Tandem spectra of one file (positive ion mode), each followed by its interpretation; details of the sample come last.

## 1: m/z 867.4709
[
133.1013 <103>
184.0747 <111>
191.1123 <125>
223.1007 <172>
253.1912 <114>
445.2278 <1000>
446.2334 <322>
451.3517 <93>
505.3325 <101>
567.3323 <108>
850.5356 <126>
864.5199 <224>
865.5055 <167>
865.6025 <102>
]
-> Ion formula probably C40H78NaO14P2+. Another ion of the same compound would help confirm this. Elutes at 409 s.

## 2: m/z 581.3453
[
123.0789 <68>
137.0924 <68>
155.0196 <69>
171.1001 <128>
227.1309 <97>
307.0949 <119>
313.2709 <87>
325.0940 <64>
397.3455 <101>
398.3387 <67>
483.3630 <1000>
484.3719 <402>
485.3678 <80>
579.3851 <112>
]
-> Ion formula probably C28H54O10P+. Some main peaks are unassigned, so the spectrum may be mixed. Elutes at 418 s.

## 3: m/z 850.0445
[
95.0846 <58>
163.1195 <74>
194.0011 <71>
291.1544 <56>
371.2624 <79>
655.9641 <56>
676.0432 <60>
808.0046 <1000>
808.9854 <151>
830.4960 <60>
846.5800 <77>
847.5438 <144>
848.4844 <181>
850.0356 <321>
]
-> Unassigned. Elutes at 419 s.

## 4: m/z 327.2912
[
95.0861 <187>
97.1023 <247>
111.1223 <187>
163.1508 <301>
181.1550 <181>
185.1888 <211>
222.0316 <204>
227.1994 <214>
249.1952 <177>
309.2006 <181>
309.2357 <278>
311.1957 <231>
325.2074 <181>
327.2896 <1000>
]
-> Ion formula probably C20H39O3+. This scan alone may not settle the call. Elutes at 430 s.

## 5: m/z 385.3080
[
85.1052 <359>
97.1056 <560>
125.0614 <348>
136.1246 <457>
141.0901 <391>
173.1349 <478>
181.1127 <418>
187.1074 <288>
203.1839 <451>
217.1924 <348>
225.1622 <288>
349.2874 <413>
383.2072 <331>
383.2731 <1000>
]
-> Mass differences fit 2 H2O to 349.2874. Elutes at 446 s.

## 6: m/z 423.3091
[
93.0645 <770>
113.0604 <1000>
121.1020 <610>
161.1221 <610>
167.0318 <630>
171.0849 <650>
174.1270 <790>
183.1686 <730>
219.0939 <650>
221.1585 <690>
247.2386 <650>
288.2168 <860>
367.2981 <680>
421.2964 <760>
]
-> By mass alone: 121.1020 C9H13+, 113.0604 C6H9O2+. Elutes at 450 s.

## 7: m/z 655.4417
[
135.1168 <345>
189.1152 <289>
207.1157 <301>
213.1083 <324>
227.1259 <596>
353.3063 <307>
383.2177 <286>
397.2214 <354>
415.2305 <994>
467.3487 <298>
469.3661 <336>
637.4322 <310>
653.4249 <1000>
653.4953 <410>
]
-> Mass differences fit H2O to 637.4322. By mass alone: 135.1168 C10H15+. Elutes at 464 s.

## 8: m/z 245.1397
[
124.0872 <396>
125.0886 <56>
135.1139 <109>
189.1134 <120> "C9H17O4+"
191.1415 <76>
245.1364 <1000> "precursor"
]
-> Ion formula probably C12H21O5+. May be an in-source fragment. Elutes at 468 s.

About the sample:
Mass spectrometer: maXis
This injection: run type: blank
Title: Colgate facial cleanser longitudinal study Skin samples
